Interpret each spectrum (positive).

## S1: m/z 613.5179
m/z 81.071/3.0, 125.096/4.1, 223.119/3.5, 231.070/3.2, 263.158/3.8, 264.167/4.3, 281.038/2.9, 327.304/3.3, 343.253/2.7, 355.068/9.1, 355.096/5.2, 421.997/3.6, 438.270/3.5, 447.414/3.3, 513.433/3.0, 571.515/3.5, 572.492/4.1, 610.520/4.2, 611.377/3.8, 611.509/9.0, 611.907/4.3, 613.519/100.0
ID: Best ion formula, uncertain: C40H69O4+. A better scan would help confirm this. RT 14.4 min.

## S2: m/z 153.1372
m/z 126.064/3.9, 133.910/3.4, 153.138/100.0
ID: Best ion formula, uncertain: C9H17N2+. A better scan would help confirm this. RT 14.4 min.

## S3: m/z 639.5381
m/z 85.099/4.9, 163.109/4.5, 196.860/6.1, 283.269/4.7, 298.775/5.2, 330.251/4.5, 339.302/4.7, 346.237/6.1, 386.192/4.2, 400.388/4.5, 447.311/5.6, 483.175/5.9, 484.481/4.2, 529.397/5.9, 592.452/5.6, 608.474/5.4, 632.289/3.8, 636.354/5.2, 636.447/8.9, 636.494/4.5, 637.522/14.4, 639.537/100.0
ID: Unassigned. RT 14.4 min.

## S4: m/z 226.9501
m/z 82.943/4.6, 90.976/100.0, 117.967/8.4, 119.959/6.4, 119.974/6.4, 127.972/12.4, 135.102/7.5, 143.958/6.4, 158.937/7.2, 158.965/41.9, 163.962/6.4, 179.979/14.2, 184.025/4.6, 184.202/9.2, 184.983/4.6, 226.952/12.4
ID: Reads as salt cluster ion (C3H3O6Na4+). A better scan would help confirm this. RT 14.4 min.

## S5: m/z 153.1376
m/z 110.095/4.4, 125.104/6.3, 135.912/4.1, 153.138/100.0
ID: Best ion formula, uncertain: C9H17N2+. RT 14.4 min.

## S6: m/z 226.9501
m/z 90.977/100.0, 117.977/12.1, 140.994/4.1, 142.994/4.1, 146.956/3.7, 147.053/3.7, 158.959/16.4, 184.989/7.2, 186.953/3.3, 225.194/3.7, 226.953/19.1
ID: Reads as salt cluster ion (C3H3O6Na4+). A better scan would help confirm this. RT 14.5 min.

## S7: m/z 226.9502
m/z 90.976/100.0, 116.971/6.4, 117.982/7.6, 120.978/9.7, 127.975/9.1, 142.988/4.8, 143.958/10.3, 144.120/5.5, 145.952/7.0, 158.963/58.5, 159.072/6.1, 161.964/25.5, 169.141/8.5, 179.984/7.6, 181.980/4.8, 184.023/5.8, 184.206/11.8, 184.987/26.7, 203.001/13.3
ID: Likely inorganic or metal-containing ion. RT 14.5 min.

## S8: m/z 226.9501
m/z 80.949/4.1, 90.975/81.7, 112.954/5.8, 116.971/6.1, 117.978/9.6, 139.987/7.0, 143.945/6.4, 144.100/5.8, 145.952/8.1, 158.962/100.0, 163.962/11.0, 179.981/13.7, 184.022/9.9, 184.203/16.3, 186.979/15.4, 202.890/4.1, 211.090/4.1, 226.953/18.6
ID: Reads as salt cluster ion (C3H3O6Na4+). RT 14.5 min.

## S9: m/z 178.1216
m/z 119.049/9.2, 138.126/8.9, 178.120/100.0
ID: Likely formula C11H15NO ([M+H]+, ion C11H16NO+). A better scan would help confirm this. RT 14.5 min.
Peaks:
  178.120: C11H16NO+ (precursor)
  119.049: C8H7O+

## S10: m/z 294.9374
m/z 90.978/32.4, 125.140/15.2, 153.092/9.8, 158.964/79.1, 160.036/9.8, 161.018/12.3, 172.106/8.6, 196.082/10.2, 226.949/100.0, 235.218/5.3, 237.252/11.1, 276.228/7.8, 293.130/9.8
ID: Likely inorganic or metal-containing ion. RT 14.5 min.

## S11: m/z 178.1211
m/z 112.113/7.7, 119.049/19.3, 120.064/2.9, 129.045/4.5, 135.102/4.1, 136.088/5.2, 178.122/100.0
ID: Likely formula C11H15NO ([M+H]+, ion C11H16NO+). A better scan would help confirm this. RT 14.5 min.
Peaks:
  178.122: C11H16NO+ (precursor)
  119.049: C8H7O+
  112.113: C7H14N+

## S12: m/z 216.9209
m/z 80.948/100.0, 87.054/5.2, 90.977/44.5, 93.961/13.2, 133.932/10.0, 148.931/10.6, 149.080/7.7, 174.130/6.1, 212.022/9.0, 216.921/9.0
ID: Reads as salt cluster ion (C2H2O4ClNa4+). RT 14.5 min.

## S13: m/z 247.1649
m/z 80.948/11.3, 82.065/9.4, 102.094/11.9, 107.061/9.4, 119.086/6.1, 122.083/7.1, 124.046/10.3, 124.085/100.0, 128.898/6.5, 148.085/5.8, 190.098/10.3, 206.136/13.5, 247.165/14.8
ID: Best ion formula, uncertain: C12H19N6+. A better scan would help confirm this. Much of the strong signal is not assigned to this ion. RT 14.5 min.

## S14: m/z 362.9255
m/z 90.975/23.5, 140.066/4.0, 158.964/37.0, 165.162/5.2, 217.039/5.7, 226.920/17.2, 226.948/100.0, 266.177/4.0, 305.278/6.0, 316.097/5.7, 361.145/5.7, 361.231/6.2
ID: Likely inorganic or metal-containing ion. RT 14.5 min.

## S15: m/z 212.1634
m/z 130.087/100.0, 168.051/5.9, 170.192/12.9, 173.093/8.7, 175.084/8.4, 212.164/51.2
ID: Likely formula C12H21NO2 ([M+H]+, ion C12H22NO2+). RT 14.6 min.
Peaks:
  212.164: C12H22NO2+ (precursor)
  130.087: C6H12NO2+

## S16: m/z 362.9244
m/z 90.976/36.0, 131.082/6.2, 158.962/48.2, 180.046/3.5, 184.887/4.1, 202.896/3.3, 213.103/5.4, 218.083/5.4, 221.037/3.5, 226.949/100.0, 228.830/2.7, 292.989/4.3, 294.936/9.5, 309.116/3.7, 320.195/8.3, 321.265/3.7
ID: Likely inorganic or metal-containing ion. RT 14.6 min.

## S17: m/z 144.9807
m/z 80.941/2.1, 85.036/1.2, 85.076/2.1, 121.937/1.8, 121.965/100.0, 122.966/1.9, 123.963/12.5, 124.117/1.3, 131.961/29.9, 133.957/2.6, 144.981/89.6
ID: Likely inorganic or metal-containing ion. RT 14.6 min.

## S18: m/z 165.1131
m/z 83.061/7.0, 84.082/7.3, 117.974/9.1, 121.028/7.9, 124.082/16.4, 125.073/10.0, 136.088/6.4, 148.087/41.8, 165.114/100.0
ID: Likely formula C8H12N4 ([M+H]+, ion C8H13N4+). RT 14.6 min.
Peaks:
  165.114: C8H13N4+ (precursor)
  148.087: C8H10N3+
  136.088: C7H10N3+
  84.082: C5H10N+
  83.061: C4H7N2+

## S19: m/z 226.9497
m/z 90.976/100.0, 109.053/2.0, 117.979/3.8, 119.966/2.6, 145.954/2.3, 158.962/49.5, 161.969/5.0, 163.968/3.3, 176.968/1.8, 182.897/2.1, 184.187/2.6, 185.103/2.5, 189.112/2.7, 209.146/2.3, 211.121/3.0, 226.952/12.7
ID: Reads as salt cluster ion (C3HO4F3Na3+). A better scan would help confirm this. RT 14.6 min.

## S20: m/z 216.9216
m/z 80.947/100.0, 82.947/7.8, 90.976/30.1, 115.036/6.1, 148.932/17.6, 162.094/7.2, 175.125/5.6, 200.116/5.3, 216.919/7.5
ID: Reads as salt cluster ion (C2H2O4ClNa4+). A better scan would help confirm this. RT 14.6 min.

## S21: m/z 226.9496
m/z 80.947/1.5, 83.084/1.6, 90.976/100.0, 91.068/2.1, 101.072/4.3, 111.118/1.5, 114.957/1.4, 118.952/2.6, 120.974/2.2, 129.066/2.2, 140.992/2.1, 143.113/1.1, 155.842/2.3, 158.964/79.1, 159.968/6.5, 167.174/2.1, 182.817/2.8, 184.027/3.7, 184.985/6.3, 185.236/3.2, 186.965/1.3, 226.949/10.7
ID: Reads as salt cluster ion (C3HO4F3Na3+). A better scan would help confirm this. RT 14.6 min.

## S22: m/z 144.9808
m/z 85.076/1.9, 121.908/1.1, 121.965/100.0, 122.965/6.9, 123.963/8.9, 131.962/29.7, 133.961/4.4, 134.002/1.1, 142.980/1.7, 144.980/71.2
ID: Likely inorganic or metal-containing ion. RT 14.6 min.

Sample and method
Organism: Mus musculus
MS platform: maXis
Preparation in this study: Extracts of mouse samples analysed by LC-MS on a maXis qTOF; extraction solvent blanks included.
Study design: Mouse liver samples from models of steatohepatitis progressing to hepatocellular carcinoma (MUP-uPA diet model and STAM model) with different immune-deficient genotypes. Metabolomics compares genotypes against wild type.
Genotype: wild type
Model: MUP-uPA
Data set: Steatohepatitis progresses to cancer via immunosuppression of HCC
